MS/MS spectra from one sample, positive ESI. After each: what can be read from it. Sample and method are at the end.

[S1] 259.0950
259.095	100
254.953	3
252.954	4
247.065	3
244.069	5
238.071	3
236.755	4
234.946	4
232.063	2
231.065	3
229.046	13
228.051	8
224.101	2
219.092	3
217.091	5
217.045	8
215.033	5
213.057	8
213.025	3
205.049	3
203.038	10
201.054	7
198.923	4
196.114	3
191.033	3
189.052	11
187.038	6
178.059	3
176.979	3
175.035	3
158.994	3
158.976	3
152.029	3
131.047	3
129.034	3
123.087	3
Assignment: Ion formula probably C15H15O4+. Eluted at 2.0 min.

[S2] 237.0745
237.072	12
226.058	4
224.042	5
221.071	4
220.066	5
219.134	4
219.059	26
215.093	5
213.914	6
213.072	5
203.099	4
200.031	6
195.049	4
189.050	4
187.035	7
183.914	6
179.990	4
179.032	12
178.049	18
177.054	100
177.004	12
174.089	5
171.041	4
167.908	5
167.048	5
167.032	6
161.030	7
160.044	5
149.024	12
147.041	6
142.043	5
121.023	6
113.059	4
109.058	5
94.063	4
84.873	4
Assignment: Ion formula probably C12H13O5+. Estimated probability 0.87. Eluted at 2.0 min.
Annotated peaks: 113.059 C6H9O2+; 167.032 C8H7O4+ loss of C4H6O; 177.054 C10H9O3+ loss of C2H4O2; 179.032 C9H7O4+ loss of C3H6O; 237.072 C12H13O5+ (precursor)

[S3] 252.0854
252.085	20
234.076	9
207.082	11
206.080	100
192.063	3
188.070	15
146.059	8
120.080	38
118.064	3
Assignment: [M+H]+ of C12H13NO5, probably n-carboxyacetyl-d-phenylalanine, O=C(O)CC(=O)NC(Cc1ccccc1)C(=O)O. Likely class: Carboxylic acids and derivatives. Estimated probability 0.74. Eluted at 2.0 min.
Structure candidates for C12H13NO5 [M+H]+, most likely first: n-carboxyacetyl-d-phenylalanine, O=C(O)CC(=O)NC(Cc1ccccc1)C(=O)O: 74%; none of these: 26%
Annotated peaks: 120.080 C8H10N+ phenylalanine immonium; 146.059 C9H8NO+; 188.070 C11H10NO2+ loss of CH2O2 + H2O; 206.080 C11H12NO3+ loss of CH2O2; 234.076 C12H12NO4+ loss of H2O; 252.085 C12H14NO5+ (precursor)

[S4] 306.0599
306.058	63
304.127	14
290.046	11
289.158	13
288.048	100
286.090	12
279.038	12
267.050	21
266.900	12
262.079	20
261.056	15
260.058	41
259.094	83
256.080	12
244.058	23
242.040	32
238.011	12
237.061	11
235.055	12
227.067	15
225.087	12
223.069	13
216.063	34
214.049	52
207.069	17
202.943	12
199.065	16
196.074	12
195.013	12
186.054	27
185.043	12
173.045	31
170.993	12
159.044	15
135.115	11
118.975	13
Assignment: Ion formula probably C14H12NO7+. Eluted at 2.0 min.

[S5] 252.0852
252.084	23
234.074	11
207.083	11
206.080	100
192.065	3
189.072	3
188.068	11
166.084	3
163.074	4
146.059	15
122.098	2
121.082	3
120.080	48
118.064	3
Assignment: [M+H]+ of C12H13NO5, probably n-carboxyacetyl-d-phenylalanine, O=C(O)CC(=O)NC(Cc1ccccc1)C(=O)O. Estimated probability 0.74. Eluted at 2.0 min.
Structure candidates for C12H13NO5 [M+H]+, most likely first: n-carboxyacetyl-d-phenylalanine, O=C(O)CC(=O)NC(Cc1ccccc1)C(=O)O: 74%; none of these: 26%
Annotated peaks: 120.080 C8H10N+ phenylalanine immonium; 146.059 C9H8NO+; 188.068 C11H10NO2+ loss of CH2O2 + H2O; 206.080 C11H12NO3+ loss of CH2O2; 234.074 C12H12NO4+ loss of H2O; 252.084 C12H14NO5+ (precursor)

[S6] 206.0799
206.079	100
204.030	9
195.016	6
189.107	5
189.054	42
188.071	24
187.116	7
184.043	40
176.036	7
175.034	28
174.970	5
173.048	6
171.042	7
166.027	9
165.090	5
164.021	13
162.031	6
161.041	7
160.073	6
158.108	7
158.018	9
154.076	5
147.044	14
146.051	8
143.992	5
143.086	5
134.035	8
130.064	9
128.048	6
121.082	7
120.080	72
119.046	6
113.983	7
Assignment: Ion formula C11H12NO3+; adduct and structure open. A better scan would help confirm this. Eluted at 2.0 min.

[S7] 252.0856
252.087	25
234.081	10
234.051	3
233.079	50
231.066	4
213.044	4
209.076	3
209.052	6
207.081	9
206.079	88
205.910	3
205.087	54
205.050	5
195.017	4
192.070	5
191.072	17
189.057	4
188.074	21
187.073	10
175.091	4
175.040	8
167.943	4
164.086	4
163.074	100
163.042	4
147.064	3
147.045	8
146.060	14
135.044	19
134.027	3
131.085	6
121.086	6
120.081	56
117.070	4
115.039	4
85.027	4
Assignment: Ion formula probably C12H14NO5+. Estimated probability 0.84. Eluted at 2.0 min.
Annotated peaks: 120.081 C8H10N+; 131.085 C10H11+; 135.044 C8H7O2+; 146.060 C9H8NO+; 163.074 C10H11O2+ loss of C2H3NO3; 205.050 C11H9O4+ loss of CH5NO; 206.079 C11H12NO3+ loss of CH2O2; 252.087 C12H14NO5+ (precursor)

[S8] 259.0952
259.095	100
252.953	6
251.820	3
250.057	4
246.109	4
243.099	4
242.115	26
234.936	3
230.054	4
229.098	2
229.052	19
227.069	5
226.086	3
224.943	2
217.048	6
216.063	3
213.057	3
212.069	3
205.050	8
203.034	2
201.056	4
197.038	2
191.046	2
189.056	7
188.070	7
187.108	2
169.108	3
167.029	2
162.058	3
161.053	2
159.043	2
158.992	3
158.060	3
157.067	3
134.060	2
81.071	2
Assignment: Ion formula C15H15O4+; adduct and structure open. A better scan would help confirm this. Eluted at 2.0 min.

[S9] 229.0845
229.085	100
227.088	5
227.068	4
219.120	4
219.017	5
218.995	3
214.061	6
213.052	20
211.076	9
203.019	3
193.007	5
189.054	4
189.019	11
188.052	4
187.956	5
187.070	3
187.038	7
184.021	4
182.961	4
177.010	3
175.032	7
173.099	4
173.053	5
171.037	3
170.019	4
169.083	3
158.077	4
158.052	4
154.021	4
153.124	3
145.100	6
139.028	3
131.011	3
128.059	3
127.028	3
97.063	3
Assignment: Ion formula probably C14H13O3+. Eluted at 2.1 min.

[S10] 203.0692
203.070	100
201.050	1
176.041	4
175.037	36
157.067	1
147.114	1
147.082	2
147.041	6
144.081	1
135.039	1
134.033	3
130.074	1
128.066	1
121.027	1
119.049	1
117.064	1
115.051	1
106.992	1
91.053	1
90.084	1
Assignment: Ion formula probably C12H11O3+. May be an in-source fragment. Estimated probability 0.84. Eluted at 2.2 min.
Annotated peaks: 119.049 C8H7O+ loss of C4H4O2; 175.037 C10H7O3+ loss of C2H4; 203.070 C12H11O3+ (precursor)

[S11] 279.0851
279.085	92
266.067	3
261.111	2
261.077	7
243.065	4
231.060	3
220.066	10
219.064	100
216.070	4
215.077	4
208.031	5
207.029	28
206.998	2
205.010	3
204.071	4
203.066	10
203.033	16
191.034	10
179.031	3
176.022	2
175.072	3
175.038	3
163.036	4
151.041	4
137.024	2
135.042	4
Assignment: Ion formula probably C14H15O6+. Estimated probability 0.83. Eluted at 2.2 min.
Annotated peaks: 203.033 C11H7O4+ loss of C3H8O2; 207.029 C10H7O5+ loss of C4H8O; 219.064 C12H11O4+ loss of C2H4O2; 243.065 C14H11O4+ loss of 2 H2O; 279.085 C14H15O6+ (precursor)

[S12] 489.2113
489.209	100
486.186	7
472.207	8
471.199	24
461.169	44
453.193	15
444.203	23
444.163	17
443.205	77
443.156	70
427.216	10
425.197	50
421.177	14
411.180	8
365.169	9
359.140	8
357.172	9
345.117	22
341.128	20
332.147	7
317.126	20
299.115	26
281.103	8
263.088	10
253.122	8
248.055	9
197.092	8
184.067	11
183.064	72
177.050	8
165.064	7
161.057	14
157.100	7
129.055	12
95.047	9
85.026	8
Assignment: Ion formula probably C26H33O9+. A better scan would help confirm this. Eluted at 2.2 min.

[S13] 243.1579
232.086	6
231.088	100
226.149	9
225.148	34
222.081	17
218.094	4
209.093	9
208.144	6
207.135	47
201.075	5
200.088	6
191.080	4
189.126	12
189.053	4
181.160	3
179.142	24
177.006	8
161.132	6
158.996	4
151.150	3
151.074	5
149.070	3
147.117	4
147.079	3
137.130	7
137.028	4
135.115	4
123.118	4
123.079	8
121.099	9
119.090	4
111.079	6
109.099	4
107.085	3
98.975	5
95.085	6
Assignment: Likely formula C13H22O4 ([M+H]+, ion C13H23O4+). Estimated probability 0.80. Eluted at 2.2 min.
Annotated peaks: 95.085 C7H11+; 111.079 C7H11O+; 123.079 C8H11O+; 135.115 C10H15+; 137.130 C10H17+; 161.132 C12H17+ loss of CH6O4; 179.142 C12H19O+ loss of CH2O2 + H2O; 189.126 C13H17O+ loss of 3 H2O; 207.135 C13H19O2+ loss of 2 H2O; 225.148 C13H21O3+ loss of H2O

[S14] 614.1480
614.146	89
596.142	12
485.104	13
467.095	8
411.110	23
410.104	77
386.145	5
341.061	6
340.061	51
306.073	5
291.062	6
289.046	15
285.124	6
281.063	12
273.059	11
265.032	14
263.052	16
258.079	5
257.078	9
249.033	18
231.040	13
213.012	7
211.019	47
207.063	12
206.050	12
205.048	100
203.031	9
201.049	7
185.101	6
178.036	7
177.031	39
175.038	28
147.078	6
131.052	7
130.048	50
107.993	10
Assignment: Ion formula probably C25H32N3O11S2+. Estimated probability 0.68. Eluted at 2.3 min.
Annotated peaks: 130.048 C5H8NO3+; 175.038 C10H7O3+; 205.048 C11H9O4+; 207.063 C11H11O4+; 614.146 C25H32N3O11S2+ (precursor)

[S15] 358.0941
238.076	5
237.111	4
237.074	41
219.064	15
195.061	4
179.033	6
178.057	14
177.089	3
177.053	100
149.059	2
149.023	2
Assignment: Ion formula probably C15H20NO7S+. Estimated probability 0.85. Eluted at 2.3 min.
Annotated peaks: 177.053 C10H9O3+; 179.033 C9H7O4+; 219.064 C12H11O4+; 237.074 C12H13O5+; 237.111 C13H17O4+

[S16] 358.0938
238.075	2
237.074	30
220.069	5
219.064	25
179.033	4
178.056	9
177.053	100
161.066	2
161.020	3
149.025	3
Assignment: Ion formula probably C15H20NO7S+. Estimated probability 0.85. Eluted at 2.3 min.
Annotated peaks: 177.053 C10H9O3+; 219.064 C12H11O4+; 237.074 C12H13O5+

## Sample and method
Source: Citrus sinensis
MS platform: maXis 4G
Preparation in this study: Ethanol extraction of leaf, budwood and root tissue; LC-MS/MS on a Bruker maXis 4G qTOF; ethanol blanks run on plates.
Run details: strain: Valencia scion; disease rating: 3; extract: ethanol; genotype: rootstock Swingle; setting: orchard grove; material: Budwood
Study: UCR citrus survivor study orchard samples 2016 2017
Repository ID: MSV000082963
